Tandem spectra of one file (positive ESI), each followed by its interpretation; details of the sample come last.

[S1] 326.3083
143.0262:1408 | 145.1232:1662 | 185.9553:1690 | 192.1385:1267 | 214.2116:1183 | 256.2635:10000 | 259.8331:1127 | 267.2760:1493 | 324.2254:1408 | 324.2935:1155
Ion formula probably C20H40NO2+. A better scan would help confirm this. RT = 9.7 min

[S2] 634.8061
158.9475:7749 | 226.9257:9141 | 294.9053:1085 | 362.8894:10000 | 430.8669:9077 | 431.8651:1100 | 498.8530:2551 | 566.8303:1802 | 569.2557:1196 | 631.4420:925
Likely inorganic or metal-containing ion. A better scan would help confirm this. RT = 12.5 min

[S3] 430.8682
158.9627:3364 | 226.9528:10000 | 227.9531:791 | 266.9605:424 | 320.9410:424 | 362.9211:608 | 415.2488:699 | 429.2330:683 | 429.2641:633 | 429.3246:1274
Likely inorganic or metal-containing ion. RT = 10.7 min

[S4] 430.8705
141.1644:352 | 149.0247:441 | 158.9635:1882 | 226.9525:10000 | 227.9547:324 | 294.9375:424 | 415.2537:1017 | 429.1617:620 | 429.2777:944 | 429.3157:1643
Likely inorganic or metal-containing ion. RT = 11.2 min

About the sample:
Organism or sample type: Cyanobacteria
Instrument: maXis
Preparation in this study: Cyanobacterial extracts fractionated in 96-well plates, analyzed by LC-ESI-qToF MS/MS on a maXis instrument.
Method: LC-ESI-qToF MS/MS, maXis
Project: Cyanobacteria
